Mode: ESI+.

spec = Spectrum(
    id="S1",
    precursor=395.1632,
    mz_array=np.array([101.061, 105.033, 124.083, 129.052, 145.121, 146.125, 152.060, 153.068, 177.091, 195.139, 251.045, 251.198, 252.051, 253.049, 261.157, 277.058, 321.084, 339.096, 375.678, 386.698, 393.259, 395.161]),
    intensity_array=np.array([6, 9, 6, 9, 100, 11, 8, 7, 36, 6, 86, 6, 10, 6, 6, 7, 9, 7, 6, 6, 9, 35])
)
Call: Likely formula C20H27O6P ([M+H]+, ion C20H28O6P+). Retention 5.9 min.
Annotated peaks: 105.033 C7H5O+; 145.121 C8H17O2+; 177.091 C11H13O2+; 195.139 C12H19O2+; 251.045 C12H12O4P+; 321.084 C16H18O5P+ loss of C4H10O; 339.096 C16H20O6P+ loss of C4H8; 395.161 C20H28O6P+ precursor
Structure candidates for C20H27O6P [M+H]+, most likely first: 0.19 CCCCOCCOCCOP(=O)(Oc1ccccc1)Oc1ccccc1 (in silico); 0.81 none of these

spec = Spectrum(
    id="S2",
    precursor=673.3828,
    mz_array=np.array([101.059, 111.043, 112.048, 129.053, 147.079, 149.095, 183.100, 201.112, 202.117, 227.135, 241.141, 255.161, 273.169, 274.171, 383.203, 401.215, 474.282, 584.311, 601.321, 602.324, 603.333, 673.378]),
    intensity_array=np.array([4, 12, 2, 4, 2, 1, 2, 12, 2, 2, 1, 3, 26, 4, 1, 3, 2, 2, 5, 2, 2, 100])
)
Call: Likely formula C34H56O13 ([M+H]+, ion C34H57O13+). Retention 5.5 min.
Annotated peaks: 101.059 C5H9O2+; 111.043 C6H7O2+; 129.053 C6H9O3+; 147.079 C10H11O+; 149.095 C10H13O+; 183.100 C10H15O3+; 201.112 C10H17O4+; 241.141 C13H21O4+; 273.169 C14H25O5+; 383.203 C20H31O7+; 401.215 C20H33O8+; 601.321 C30H49O12+ loss of C4H8O; 603.333 C30H51O12+ loss of C4H6O; 673.378 C34H57O13+ precursor

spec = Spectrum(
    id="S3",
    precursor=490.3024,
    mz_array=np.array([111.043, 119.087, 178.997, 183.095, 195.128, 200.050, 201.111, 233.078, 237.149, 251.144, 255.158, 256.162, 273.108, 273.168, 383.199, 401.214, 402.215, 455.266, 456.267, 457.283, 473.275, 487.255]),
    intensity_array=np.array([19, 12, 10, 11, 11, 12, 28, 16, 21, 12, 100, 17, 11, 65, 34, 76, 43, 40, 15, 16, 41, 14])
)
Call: Tentative composition C24H44NO9+. Retention 5.6 min.
Annotated peaks: 111.043 C6H7O2+; 201.111 C10H17O4+; 233.078 C13H13O4+; 237.149 C14H21O3+; 251.144 C18H19O+; 255.158 C14H23O4+; 273.168 C14H25O5+; 401.214 C20H33O8+ loss of C4H11NO; 402.215 C19H32NO8+ loss of C5H12O; 455.266 C24H39O8+ loss of H2O + NH3; 473.275 C24H41O9+ loss of NH3

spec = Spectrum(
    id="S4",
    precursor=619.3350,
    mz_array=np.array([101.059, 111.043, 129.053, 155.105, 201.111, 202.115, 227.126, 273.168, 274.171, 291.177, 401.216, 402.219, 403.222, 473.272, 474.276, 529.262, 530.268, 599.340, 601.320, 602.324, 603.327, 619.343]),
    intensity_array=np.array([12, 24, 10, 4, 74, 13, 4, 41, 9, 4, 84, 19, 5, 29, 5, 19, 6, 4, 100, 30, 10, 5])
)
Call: Likely formula C30H50O13 ([M+H]+, ion C30H51O13+). Retention 5.1 min.
Annotated peaks: 101.059 C5H9O2+; 111.043 C6H7O2+; 129.053 C6H9O3+; 201.111 C10H17O4+; 273.168 C14H25O5+; 401.216 C20H33O8+; 473.272 C24H41O9+; 529.262 C26H41O11+ loss of C4H10O2; 601.320 C30H49O12+ loss of H2O

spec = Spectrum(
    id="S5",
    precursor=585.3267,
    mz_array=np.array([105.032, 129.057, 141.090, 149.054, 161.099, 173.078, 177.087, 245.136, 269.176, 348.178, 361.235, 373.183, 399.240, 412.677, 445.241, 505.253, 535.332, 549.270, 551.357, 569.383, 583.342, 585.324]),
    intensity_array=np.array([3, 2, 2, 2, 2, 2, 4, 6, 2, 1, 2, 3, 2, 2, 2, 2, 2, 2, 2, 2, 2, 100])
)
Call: Likely formula C28H50O11 ([M+Na]+, ion C28H50NaO11+). Another ion of the same compound would help confirm this. Retention 5.7 min.
Annotated peaks: 141.090 C8H13O2+; 173.078 C6H14NaO4+; 177.087 C9H14NaO2+; 269.176 C15H25O4+; 361.235 C20H34NaO4+; 399.240 C21H35O7+; 505.253 C22H42NaO11+ loss of C6H8; 585.324 C28H50NaO11+ precursor

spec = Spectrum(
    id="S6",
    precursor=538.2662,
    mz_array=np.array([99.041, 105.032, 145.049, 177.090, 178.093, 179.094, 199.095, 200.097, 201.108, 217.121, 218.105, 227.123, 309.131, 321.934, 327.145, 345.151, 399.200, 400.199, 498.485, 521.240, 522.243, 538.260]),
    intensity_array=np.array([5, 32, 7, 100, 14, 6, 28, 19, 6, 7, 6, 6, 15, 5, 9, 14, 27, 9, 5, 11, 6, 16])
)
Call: Tentative composition C27H40NO10+. Retention 5.8 min.
Annotated peaks: 105.032 C7H5O+; 145.049 C6H9O4+; 177.090 C11H13O2+; 199.095 C10H15O4+; 217.121 C14H17O2+; 309.131 C16H21O6+; 345.151 C16H25O8+; 399.200 C20H31O8+; 521.240 C27H37O10+ loss of NH3; 538.260 C27H40NO10+ precursor

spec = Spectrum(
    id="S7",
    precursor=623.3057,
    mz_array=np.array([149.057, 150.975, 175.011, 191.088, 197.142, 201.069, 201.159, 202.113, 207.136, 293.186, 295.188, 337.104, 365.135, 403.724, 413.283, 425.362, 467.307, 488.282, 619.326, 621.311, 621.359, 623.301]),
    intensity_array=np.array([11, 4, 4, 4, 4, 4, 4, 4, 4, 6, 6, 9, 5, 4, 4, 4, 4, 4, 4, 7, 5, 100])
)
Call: Tentatively (AA-BD)3 cyclic, O=C1CCCCC(=O)OCCCCOC(=O)CCCCC(=O)OCCCCOC(=O)CCCCC(=O)OCCCCO1 (C30H48O12, [M+Na]+). Another ion of the same compound would help confirm this. Retention 5.9 min.
Annotated peaks: 149.057 C7H10NaO2+; 201.069 C16H9+; 467.307 C28H44NaO4+; 623.301 C30H48NaO12+ precursor

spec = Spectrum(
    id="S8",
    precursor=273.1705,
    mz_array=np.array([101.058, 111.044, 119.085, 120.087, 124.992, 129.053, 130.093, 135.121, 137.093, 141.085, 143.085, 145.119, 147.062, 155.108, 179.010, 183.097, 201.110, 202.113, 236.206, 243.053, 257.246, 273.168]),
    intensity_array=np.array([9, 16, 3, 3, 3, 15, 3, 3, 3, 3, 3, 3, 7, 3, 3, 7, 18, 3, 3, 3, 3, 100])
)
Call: Tentative composition C14H25O5+. A better scan would help confirm this. Retention 5.3 min.
Annotated peaks: 101.058 C5H9O2+; 111.044 C6H7O2+; 119.085 C9H11+; 129.053 C6H9O3+; 137.093 C9H13O+; 143.085 C11H11+; 155.108 C9H15O2+; 201.110 C10H17O4+ loss of C4H8O; 273.168 C14H25O5+ precursor

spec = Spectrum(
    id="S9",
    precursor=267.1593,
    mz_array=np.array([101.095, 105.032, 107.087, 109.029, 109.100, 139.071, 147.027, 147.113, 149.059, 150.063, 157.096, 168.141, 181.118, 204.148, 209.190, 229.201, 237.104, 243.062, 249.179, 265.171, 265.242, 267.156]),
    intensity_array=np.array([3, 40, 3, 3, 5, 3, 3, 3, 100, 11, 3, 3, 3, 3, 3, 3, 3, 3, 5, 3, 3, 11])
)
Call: Tentatively 2-(2-butoxyethoxy)ethyl benzoate, CCCCOCCOCCOC(=O)c1ccccc1 (C15H22O4, [M+H]+). Class: Benzene and substituted derivatives. Retention 5.4 min.
Annotated peaks: 105.032 C7H5O+; 109.100 C8H13+; 149.059 C9H9O2+; 267.156 C15H23O4+ precursor
Structure candidates for C15H22O4 [M+H]+, most likely first: 0.69 2-(2-butoxyethoxy)ethyl benzoate, CCCCOCCOCCOC(=O)c1ccccc1; 0.31 none of these

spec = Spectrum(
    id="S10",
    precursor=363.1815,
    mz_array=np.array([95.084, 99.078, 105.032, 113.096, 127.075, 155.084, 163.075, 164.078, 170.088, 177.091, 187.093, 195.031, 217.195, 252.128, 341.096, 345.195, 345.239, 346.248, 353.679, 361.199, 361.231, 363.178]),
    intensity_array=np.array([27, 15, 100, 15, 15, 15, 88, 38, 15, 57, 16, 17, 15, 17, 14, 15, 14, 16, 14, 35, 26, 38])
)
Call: Tentative composition C20H27O6+. A better scan would help confirm this. Retention 5.0 min.
Annotated peaks: 95.084 C7H11+; 99.078 C6H11O+; 105.032 C7H5O+; 113.096 C7H13O+; 127.075 C7H11O2+; 155.084 C12H11+; 163.075 C10H11O2+; 177.091 C11H13O2+; 217.195 C16H25+; 363.178 C20H27O6+ precursor

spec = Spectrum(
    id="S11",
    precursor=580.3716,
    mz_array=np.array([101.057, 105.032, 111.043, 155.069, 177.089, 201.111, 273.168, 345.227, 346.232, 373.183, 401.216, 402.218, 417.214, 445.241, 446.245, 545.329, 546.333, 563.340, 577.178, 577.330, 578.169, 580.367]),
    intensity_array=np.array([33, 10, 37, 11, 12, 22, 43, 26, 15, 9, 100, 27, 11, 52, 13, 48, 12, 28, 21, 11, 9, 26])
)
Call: Likely formula C28H50O11 ([M+NH4]+, ion C28H54NO11+). Retention 5.7 min.

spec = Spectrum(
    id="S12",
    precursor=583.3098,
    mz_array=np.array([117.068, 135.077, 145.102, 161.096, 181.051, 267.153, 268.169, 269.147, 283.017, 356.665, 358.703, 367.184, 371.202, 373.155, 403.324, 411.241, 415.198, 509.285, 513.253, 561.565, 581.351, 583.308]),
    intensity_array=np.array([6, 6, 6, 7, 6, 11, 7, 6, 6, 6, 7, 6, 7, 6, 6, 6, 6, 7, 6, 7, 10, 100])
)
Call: Tentative composition C28H48NaO11+. Another ion of the same compound would help confirm this. Retention 5.6 min.
Annotated peaks: 135.077 C7H12NaO+; 145.102 C11H13+; 161.096 C11H13O+; 181.051 C9H9O4+; 267.153 C13H24NaO4+; 269.147 C16H22NaO2+; 415.198 C20H31O9+; 583.308 C28H48NaO11+ precursor

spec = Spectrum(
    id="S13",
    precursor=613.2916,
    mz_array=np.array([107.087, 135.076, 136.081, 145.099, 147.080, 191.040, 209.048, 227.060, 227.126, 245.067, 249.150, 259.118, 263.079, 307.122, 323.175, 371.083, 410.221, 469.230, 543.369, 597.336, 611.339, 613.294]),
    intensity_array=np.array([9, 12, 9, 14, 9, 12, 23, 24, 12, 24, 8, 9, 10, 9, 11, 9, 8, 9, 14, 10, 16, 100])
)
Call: Tentative composition C29H50KO11+. Another ion of the same compound would help confirm this. Retention 5.1 min.

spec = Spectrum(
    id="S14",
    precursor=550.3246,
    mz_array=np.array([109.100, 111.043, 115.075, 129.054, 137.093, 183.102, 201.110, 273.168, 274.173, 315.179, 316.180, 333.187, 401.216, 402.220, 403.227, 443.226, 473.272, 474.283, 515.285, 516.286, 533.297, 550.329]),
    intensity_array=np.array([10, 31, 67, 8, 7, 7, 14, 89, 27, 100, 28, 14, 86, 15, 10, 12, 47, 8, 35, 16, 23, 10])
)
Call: Likely formula C26H44O11 ([M+NH4]+, ion C26H48NO11+). Retention 5.3 min.
Annotated peaks: 109.100 C8H13+; 111.043 C6H7O2+; 115.075 C6H11O2+; 129.054 C6H9O3+; 183.102 C10H15O3+; 201.110 C10H17O4+; 273.168 C14H25O5+; 315.179 C16H27O6+; 333.187 C16H29O7+; 401.216 C20H33O8+; 403.227 C20H35O8+; 473.272 C24H41O9+ loss of C2H7NO2; 474.283 C20H44NO11+ loss of C6H4; 515.285 C26H43O10+ loss of H2O + NH3; 533.297 C26H45O11+ loss of NH3
Structure candidates for C26H44O11 [M+NH4]+, most likely first: 0.10 CC(=O)OCCCCOC(=O)CCCCC(=O)OCCCCOC(=O)CCCCC(=O)OCCCCO (in silico); 0.90 none of these

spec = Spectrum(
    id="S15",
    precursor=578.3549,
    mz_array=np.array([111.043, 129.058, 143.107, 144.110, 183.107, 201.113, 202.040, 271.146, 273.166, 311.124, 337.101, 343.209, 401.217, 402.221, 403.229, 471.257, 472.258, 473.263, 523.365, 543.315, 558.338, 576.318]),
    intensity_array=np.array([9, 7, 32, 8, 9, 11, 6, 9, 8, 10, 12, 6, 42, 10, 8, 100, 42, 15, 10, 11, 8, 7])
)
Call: Likely formula C28H48O11 ([M+NH4]+, ion C28H52NO11+). Retention 5.5 min.

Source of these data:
Source: Homo sapiens
MS platform: maXis
Study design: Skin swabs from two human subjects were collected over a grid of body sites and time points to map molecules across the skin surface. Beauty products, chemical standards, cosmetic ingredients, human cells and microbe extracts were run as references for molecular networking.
Material: skin swab
Title: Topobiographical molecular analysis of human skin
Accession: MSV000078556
